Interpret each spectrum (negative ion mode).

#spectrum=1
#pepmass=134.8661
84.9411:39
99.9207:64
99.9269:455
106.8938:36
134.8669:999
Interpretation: Reads as inorganic or metal-containing ion. (p = 0.65). RT = 3.1 min Collision energy 53.

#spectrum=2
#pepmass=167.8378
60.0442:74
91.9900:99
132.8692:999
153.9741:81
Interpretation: Reads as inorganic or metal-containing ion. (p = 0.65). RT = 3.6 min Collision energy 53.

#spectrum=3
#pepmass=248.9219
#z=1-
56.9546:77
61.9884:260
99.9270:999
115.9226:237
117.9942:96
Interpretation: Reads as inorganic or metal-containing ion. (p = 0.65). RT = 4.8 min Collision energy 53.

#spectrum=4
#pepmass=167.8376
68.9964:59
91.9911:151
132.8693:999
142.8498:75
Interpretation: Reads as inorganic or metal-containing ion. (p = 0.65). RT = 2.3 min Collision energy 53.

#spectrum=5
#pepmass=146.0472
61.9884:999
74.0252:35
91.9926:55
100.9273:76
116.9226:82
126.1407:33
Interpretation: Tentative composition C5H8NO4-. (p = 0.54). RT = 3.6 min Collision energy 53.

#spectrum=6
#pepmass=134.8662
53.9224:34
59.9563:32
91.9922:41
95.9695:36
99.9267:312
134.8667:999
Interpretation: Reads as inorganic or metal-containing ion. (p = 0.65) The spectrum may be mixed. RT = 2.0 min Collision energy 53.

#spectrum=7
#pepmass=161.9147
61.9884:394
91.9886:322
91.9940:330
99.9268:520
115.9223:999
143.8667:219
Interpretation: Reads as inorganic or metal-containing ion. (p = 0.80). RT = 2.4 min Collision energy 53.

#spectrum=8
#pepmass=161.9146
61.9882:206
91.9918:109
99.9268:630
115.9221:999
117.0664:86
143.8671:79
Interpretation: Reads as inorganic or metal-containing ion. (p = 0.80). RT = 3.4 min Collision energy 53.

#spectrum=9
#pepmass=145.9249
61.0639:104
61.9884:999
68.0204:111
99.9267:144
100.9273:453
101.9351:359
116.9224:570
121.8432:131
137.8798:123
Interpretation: Reads as inorganic or metal-containing ion. (p = 0.80). RT = 4.0 min Collision energy 53.

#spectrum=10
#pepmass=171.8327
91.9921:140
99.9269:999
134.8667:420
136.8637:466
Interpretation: Reads as inorganic or metal-containing ion. (p = 0.80). RT = 1.9 min Collision energy 53.

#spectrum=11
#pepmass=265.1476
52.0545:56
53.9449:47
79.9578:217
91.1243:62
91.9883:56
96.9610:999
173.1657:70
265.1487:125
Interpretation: C12H25O4S-; most likely C12H26O4S as [M-H]-. No structure assigned. (p = 0.82). RT = 2.8 min Collision energy 53.
Structure candidates for C12H26O4S [M-H]-, most likely first: Dodecyl sulfate, CCCCCCCCCCCCOS(=O)(=O)O, p=28%; 7-methylundecyl hydrogen sulfate, CCCCC(C)CCCCCCOS(=O)(=O)O, p=8%; 10-methylundecyl hydrogen sulfate, CC(C)CCCCCCCCCOS(=O)(=O)O, p=6%; 5-methylundecyl hydrogen sulfate, CCCCCCC(C)CCCCOS(=O)(=O)O, p=6%; 2-methylundecyl hydrogen sulfate, CCCCCCCCCC(C)COS(=O)(=O)O, p=5%; none of these, p=47%

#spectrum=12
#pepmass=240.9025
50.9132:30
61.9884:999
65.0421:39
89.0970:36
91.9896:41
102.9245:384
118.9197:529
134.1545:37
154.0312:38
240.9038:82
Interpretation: Reads as inorganic or metal-containing ion. (p = 0.80). RT = 3.5 min Collision energy 53.

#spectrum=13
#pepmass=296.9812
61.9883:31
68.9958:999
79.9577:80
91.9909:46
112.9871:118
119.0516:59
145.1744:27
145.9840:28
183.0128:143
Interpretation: Tentative composition C5H4F6NaO6-. Another ion of the same compound would help confirm this. (p = 0.89). RT = 1.7 min Collision energy 53.

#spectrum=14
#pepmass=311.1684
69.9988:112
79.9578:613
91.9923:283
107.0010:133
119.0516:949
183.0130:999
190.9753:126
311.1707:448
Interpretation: [M-H]- of C17H28O3S; a weak lead is C11-LAS, CCCCCCC(CCCC)c1ccc(S(=O)(=O)O)cc1 or something close to it. A better scan would help confirm this. (p = 0.69). RT = 2.4 min Collision energy 53.
Structure candidates for C17H28O3S [M-H]-, most likely first: 4-undecylbenzenesulfonic acid, CCCCCCCCCCCc1ccc(S(=O)(=O)O)cc1, p=8%; C11-LAS, CCCCCCC(CCCC)c1ccc(S(=O)(=O)O)cc1, p=3%; 4-undecan-3-ylbenzenesulfonic acid, CCCCCCCCC(CC)c1ccc(S(=O)(=O)O)cc1, p=3%; 4-undecan-6-ylbenzenesulfonic acid, CCCCCC(CCCCC)c1ccc(S(=O)(=O)O)cc1, p=3%; none of these, p=83%

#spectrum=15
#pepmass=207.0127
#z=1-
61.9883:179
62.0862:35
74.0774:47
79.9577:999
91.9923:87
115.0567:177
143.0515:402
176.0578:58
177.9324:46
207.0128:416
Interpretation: Tentative composition C10H7O3S-. Another ion of the same compound would help confirm this. (p = 0.58). RT = 1.8 min Collision energy 53.

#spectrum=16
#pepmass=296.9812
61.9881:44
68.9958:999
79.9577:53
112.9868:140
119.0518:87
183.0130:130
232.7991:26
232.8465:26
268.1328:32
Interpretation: Tentative composition C5H4F6NaO6-. Another ion of the same compound would help confirm this. (p = 0.85). RT = 3.3 min Collision energy 53.

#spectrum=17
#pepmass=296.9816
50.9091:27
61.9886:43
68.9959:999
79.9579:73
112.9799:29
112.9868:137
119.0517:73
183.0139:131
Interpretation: Tentative composition C5H4F6NaO6-. Another ion of the same compound would help confirm this. (p = 0.72). RT = 4.2 min Collision energy 53.

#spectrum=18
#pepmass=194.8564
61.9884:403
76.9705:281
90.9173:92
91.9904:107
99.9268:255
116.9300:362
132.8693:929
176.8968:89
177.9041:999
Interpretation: Reads as inorganic or metal-containing ion. (p = 0.65) The spectrum may be mixed. RT = 3.6 min Collision energy 53.

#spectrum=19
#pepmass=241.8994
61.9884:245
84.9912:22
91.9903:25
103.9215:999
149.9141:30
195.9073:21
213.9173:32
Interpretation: Reads as inorganic or metal-containing ion. (p = 0.80). RT = 3.4 min Collision energy 53.

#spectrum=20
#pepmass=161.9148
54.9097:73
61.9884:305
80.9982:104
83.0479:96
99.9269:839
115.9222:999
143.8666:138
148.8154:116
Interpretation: Reads as inorganic or metal-containing ion. (p = 0.80). RT = 4.0 min Collision energy 53.

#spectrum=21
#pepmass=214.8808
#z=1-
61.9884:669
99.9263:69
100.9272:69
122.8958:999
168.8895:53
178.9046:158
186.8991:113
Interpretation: Reads as inorganic or metal-containing ion. (p = 0.80). RT = 4.8 min Collision energy 53.

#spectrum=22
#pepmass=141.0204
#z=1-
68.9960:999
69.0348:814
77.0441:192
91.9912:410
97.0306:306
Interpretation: Losses from the precursor: CO2 to 97.0306. RT = 2.2 min Collision energy 53.

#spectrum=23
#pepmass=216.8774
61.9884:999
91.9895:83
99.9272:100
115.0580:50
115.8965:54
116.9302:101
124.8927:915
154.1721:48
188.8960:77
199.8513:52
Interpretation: Reads as inorganic or metal-containing ion. (p = 0.80). RT = 3.4 min Collision energy 53.

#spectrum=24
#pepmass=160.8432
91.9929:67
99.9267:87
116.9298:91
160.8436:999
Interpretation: Reads as inorganic or metal-containing ion. (p = 0.80). RT = 4.5 min Collision energy 53.

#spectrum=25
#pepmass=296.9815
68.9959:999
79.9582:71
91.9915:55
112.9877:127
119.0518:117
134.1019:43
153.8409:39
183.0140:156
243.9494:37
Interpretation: Tentative composition C5H4F6NaO6-. Another ion of the same compound would help confirm this. (p = 0.86). RT = 3.7 min Collision energy 53.

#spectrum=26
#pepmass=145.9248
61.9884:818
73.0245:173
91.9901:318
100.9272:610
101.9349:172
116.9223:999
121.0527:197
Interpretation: Reads as inorganic or metal-containing ion. (p = 0.80). RT = 2.2 min Collision energy 53.

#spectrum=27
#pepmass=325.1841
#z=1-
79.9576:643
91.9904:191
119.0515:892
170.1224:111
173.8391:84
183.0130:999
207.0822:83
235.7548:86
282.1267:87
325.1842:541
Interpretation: C18H29O3S-; most likely C18H30O3S as [M-H]-. No structure assigned. A better scan would help confirm this. (p = 0.92). RT = 2.3 min Collision energy 53.
Structure candidates for C18H30O3S [M-H]-, most likely first: 4-dodecan-3-ylbenzenesulfonic acid, CCCCCCCCCC(CC)c1ccc(S(=O)(=O)O)cc1, p=12%; 2-dodecan-3-ylbenzenesulfonic acid, CCCCCCCCCC(CC)c1ccccc1S(=O)(=O)O, p=5%; 4-dodecan-2-ylbenzenesulfonic acid, CCCCCCCCCCC(C)c1ccc(S(=O)(=O)O)cc1, p=4%; none of these, p=79%

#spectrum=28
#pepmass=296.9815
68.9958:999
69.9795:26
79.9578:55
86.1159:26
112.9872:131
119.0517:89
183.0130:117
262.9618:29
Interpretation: Tentative composition C5H4F6NaO6-. Another ion of the same compound would help confirm this. (p = 0.84). RT = 2.9 min Collision energy 53.

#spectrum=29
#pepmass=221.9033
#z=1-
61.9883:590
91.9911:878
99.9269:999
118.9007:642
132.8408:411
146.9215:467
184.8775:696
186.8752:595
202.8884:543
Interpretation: Reads as inorganic or metal-containing ion. (p = 0.65). RT = 2.6 min Collision energy 53.

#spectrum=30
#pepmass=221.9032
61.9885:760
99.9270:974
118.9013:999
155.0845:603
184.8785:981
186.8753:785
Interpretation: Reads as inorganic or metal-containing ion. (p = 0.80). RT = 2.2 min Collision energy 53.

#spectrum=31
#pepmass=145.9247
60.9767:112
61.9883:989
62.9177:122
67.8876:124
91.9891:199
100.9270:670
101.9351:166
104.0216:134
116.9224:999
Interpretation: Reads as inorganic or metal-containing ion. (p = 0.80). RT = 3.3 min Collision energy 53.

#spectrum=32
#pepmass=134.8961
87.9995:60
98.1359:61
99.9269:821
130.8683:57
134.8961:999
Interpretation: Reads as inorganic or metal-containing ion. (p = 0.65) The spectrum may be mixed. RT = 4.6 min Collision energy 53.

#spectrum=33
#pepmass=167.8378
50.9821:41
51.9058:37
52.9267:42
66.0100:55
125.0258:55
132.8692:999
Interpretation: Reads as inorganic or metal-containing ion. (p = 0.65). RT = 4.4 min Collision energy 53.

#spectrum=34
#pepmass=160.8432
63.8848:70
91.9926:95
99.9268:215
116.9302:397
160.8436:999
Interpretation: Reads as inorganic or metal-containing ion. (p = 0.80). RT = 3.7 min Collision energy 53.

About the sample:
MS platform: Thermo Q Exactive Orbitrap
Sample: run type: blank
Data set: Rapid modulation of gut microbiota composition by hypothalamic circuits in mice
